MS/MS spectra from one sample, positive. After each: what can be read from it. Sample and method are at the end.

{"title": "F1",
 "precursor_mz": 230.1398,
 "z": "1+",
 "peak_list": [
  {"mz": 90.0948, "intensity": 2},
  {"mz": 124.0867, "intensity": 11, "annotation": "C6H10N3+"},
  {"mz": 148.0867, "intensity": 3, "annotation": "C8H10N3+ (loss of C4H6N2)"},
  {"mz": 230.1399, "intensity": 100, "annotation": "C12H16N5+ precursor"}
]}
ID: Ion formula probably C12H16N5+. It comes off at 1.8 min.

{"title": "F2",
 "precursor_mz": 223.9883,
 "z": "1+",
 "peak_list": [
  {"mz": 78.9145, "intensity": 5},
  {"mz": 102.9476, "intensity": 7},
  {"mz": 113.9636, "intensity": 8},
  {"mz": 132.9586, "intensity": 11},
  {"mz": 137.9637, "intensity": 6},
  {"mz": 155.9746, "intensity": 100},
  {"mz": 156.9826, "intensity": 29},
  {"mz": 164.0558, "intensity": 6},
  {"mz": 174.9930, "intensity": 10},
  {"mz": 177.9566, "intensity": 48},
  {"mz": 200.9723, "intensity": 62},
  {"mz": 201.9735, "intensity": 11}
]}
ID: Likely inorganic or metal-containing ion. It comes off at 1.8 min.

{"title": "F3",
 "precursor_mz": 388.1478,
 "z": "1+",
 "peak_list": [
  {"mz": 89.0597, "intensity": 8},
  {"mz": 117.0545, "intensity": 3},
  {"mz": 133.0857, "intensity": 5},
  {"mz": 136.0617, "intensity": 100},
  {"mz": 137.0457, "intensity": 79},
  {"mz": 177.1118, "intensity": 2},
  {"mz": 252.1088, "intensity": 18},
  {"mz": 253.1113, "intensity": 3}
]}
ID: Small ions: 137.0457 C5H5N4O+, 136.0617 C5H6N5+, 133.0857 C6H13O3+, 89.0597 C4H9O2+. Possible markers: 136.0617 (protonated adenine). Formula: undetermined. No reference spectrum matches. It comes off at 2.2 min.

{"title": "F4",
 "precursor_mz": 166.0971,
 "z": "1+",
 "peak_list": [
  {"mz": 120.0807, "intensity": 36},
  {"mz": 121.0841, "intensity": 6},
  {"mz": 124.0869, "intensity": 100, "annotation": "C6H10N3+ (loss of C2H2O)"},
  {"mz": 125.0708, "intensity": 9, "annotation": "C6H9N2O+ (loss of C2H3N)"},
  {"mz": 125.0906, "intensity": 10},
  {"mz": 125.1069, "intensity": 7},
  {"mz": 139.1228, "intensity": 2},
  {"mz": 166.0971, "intensity": 21, "annotation": "C8H12N3O+ precursor"}
]}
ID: C8H12N3O+; most likely C8H11N3O as [M+H]+. No structure assigned. It comes off at 2.3 min.

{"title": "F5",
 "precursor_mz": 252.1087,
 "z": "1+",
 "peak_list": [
  {"mz": 99.0439, "intensity": 4},
  {"mz": 117.0545, "intensity": 10, "annotation": "C5H9O3+"},
  {"mz": 136.0616, "intensity": 100, "annotation": "C5H6N5+"},
  {"mz": 137.0456, "intensity": 72, "annotation": "C5H5N4O+"},
  {"mz": 252.1086, "intensity": 5, "annotation": "C10H14N5O3+ precursor"}
]}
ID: Tentatively Deoxyadenosine, Nc1ncnc2c1ncn2C1CC(O)C(CO)O1 (C10H13N5O3, [M+H]+). It comes off at 2.4 min.
Structure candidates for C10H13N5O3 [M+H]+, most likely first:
Deoxyadenosine, Nc1ncnc2c1ncn2C1CC(O)C(CO)O1 (54%)
cordycepin, Nc1ncnc2c1ncn2C1OC(CO)CC1O (10%)
5'-deoxyadenosine, CC1OC(n2cnc3c(N)ncnc32)C(O)C1O (7%)
not listed (29%)

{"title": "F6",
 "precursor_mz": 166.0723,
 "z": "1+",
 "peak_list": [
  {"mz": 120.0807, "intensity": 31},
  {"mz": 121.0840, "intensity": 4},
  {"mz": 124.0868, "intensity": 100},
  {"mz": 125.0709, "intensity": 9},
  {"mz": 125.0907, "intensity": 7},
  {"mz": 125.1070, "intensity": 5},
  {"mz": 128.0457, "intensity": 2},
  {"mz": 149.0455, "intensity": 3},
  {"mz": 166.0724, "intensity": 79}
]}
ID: Ion formula probably C6H8N5O+. Much of the strong signal is not assigned to this ion. It comes off at 2.4 min.

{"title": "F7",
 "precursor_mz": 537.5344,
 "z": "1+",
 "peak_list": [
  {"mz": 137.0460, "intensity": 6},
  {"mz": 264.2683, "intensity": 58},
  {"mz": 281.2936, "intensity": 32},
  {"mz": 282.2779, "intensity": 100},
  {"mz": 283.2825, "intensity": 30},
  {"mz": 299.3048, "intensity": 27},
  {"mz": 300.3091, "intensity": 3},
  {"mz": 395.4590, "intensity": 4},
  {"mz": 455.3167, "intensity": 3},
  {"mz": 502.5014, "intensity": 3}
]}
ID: Ion formula probably C34H69N2O2+. It comes off at 2.4 min.

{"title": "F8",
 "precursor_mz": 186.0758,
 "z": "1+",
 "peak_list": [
  {"mz": 84.0445, "intensity": 16, "annotation": "C4H6NO+"},
  {"mz": 86.0963, "intensity": 31, "annotation": "C5H12N+ (loss of C3O4)"},
  {"mz": 88.0215, "intensity": 35},
  {"mz": 96.0444, "intensity": 10, "annotation": "C5H6NO+ (loss of C3H6O3)"},
  {"mz": 118.9676, "intensity": 8},
  {"mz": 119.9749, "intensity": 9},
  {"mz": 126.0547, "intensity": 51, "annotation": "C6H8NO2+ (loss of C2H4O2)"},
  {"mz": 128.1071, "intensity": 54},
  {"mz": 138.0548, "intensity": 100, "annotation": "C7H8NO2+ (loss of CH4O2)"},
  {"mz": 139.0586, "intensity": 17},
  {"mz": 144.0654, "intensity": 48, "annotation": "C6H10NO3+ (loss of C2H2O)"},
  {"mz": 145.1335, "intensity": 63},
  {"mz": 168.0656, "intensity": 19, "annotation": "C8H10NO3+ (loss of H2O)"},
  {"mz": 186.0760, "intensity": 22, "annotation": "C8H12NO4+ precursor"}
]}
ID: Tentatively N-acetylglucosamine, CC(=O)NC1C(O)OC(CO)C(O)C1O (C8H15NO6, [M+H-2H2O]+). It comes off at 2.4 min.
Structure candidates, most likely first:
N-acetylglucosamine, CC(=O)NC1C(O)OC(CO)C(O)C1O as [M+H-2H2O]+ (57%)
CC(=O)NC1C2OCC(O2)C(O)C1O as [M+H-H2O]+ (13%)
2-Acetamidoglucal, CC(=O)NC1=COC(CO)C(O)C1O as [M+H-H2O]+ (6%)
CC(=O)NC1=CC(O)C(CO)OC1O as [M+H-H2O]+ (5%)
N-Acetyl-D-Mannosamine, CC(=O)NC(C=O)C(O)C(O)C(O)CO as [M+H-2H2O]+ (4%)
not listed (15%)

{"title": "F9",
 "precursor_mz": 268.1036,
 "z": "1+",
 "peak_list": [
  {"mz": 136.0617, "intensity": 100, "annotation": "C5H6N5+"},
  {"mz": 137.0457, "intensity": 82, "annotation": "C5H5N4O+"},
  {"mz": 152.0566, "intensity": 20, "annotation": "C5H6N5O+"},
  {"mz": 268.1035, "intensity": 14, "annotation": "C10H14N5O4+ precursor"}
]}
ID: Tentatively Adenosine, Nc1ncnc2c1ncn2C1OC(CO)C(O)C1O (C10H13N5O4, [M+H]+). It comes off at 2.5 min.
Structure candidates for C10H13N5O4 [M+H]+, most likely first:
Adenosine, Nc1ncnc2c1ncn2C1OC(CO)C(O)C1O (65%)
not listed (35%)

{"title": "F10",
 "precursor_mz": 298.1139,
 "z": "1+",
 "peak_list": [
  {"mz": 137.0457, "intensity": 100, "annotation": "C5H5N4O+"},
  {"mz": 138.0486, "intensity": 5},
  {"mz": 152.0566, "intensity": 97, "annotation": "C5H6N5O+"},
  {"mz": 153.0399, "intensity": 2},
  {"mz": 153.0598, "intensity": 6},
  {"mz": 166.0717, "intensity": 16, "annotation": "C6H8N5O+"}
]}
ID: Ion formula probably C11H16N5O5+. It comes off at 2.5 min.

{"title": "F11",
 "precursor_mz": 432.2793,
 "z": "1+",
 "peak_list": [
  {"mz": 87.0440, "intensity": 6, "annotation": "C4H7O2+"},
  {"mz": 89.0597, "intensity": 100, "annotation": "C4H9O2+"},
  {"mz": 90.0632, "intensity": 6},
  {"mz": 119.0855, "intensity": 34, "annotation": "C9H11+"},
  {"mz": 133.0859, "intensity": 70, "annotation": "C6H13O3+"},
  {"mz": 135.0808, "intensity": 13, "annotation": "C9H11O+"},
  {"mz": 136.0618, "intensity": 33},
  {"mz": 137.0457, "intensity": 46},
  {"mz": 152.0567, "intensity": 8},
  {"mz": 159.0279, "intensity": 8, "annotation": "C6H7O5+"},
  {"mz": 177.1119, "intensity": 9, "annotation": "C8H17O4+"},
  {"mz": 180.0878, "intensity": 51},
  {"mz": 349.8743, "intensity": 6},
  {"mz": 415.2517, "intensity": 21}
]}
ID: Tentatively Nonaethylene glycol, OCCOCCOCCOCCOCCOCCOCCOCCOCCO (C18H38O10, [M+NH4]+). It comes off at 2.5 min.
Structure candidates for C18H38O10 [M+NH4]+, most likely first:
Nonaethylene glycol, OCCOCCOCCOCCOCCOCCOCCOCCOCCO (69%)
not listed (31%)

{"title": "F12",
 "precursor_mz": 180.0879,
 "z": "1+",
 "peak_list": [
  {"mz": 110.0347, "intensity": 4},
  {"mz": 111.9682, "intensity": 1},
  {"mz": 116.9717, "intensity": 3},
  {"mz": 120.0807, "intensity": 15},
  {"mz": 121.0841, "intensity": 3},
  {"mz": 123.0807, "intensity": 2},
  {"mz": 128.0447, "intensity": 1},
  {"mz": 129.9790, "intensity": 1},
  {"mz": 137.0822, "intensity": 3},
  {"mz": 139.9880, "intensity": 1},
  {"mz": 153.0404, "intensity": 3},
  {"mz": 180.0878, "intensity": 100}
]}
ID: Ion formula probably C7H10N5O+. The call may need more than this one scan. It comes off at 2.5 min.

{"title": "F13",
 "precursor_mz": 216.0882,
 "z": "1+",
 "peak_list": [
  {"mz": 81.0335, "intensity": 81, "annotation": "C5H5O+"},
  {"mz": 118.9621, "intensity": 4},
  {"mz": 133.9281, "intensity": 9},
  {"mz": 151.9395, "intensity": 50},
  {"mz": 162.9217, "intensity": 4},
  {"mz": 173.0697, "intensity": 15, "annotation": "C8H7N5+•"},
  {"mz": 174.9571, "intensity": 4},
  {"mz": 216.0882, "intensity": 100, "annotation": "C10H10N5O+ precursor"}
]}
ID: Likely kinetin, c1coc(CNc2[nH]cnc3ncnc2-3)c1 or a close isomer (C10H9N5O, [M+H]+). Likely class: Imidazopyrimidines. It comes off at 2.5 min.
Structure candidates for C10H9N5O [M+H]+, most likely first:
kinetin, c1coc(CNc2[nH]cnc3ncnc2-3)c1 (37%)
N-(furan-2-ylmethyl)-1H-pyrazolo[5,4-d]pyrimidin-4-amine, c1coc(CN=c2ncnc3[nH][nH]cc2-3)c1 (4%)
3-(furan-2-ylmethyl)-7H-purin-6-imine, N=c1ncn(Cc2ccco2)c2nc[nH]c12 (4%)
not listed (55%)

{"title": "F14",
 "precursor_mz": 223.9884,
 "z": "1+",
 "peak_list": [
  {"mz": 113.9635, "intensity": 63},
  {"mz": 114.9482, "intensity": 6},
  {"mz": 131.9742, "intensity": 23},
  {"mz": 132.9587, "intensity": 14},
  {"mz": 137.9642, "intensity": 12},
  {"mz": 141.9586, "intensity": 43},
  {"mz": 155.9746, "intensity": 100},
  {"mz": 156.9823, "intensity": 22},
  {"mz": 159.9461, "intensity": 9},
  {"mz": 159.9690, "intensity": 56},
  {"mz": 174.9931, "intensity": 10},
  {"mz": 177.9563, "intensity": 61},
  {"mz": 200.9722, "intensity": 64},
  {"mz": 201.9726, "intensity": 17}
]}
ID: Likely inorganic or metal-containing ion. It comes off at 2.5 min.

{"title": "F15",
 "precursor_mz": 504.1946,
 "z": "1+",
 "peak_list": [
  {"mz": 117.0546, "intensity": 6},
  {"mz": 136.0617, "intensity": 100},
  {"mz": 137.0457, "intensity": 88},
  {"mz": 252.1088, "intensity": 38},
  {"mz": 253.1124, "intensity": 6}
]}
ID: Small ions: 137.0457 C5H5N4O+, 136.0617 C5H6N5+, 117.0546 C5H9O3+. Possible markers: 136.0617 (protonated adenine). Candidate ion formulas, none certain: C20H34N5O6S2+ (100% of fragment height). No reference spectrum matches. It comes off at 2.5 min.

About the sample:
Source: Homo sapiens
Mass spectrometer: Q Exactive
Study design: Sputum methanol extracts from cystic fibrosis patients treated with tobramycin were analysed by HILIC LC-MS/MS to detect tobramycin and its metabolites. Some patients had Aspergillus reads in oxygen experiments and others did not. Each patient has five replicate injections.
Material: sputum
Clinical group: cystic fibrosis
Method: HILIC positive DDA Q Exactive
Treatment: tobramycin
Extract: methanol, then water/methanol 4:1
Project: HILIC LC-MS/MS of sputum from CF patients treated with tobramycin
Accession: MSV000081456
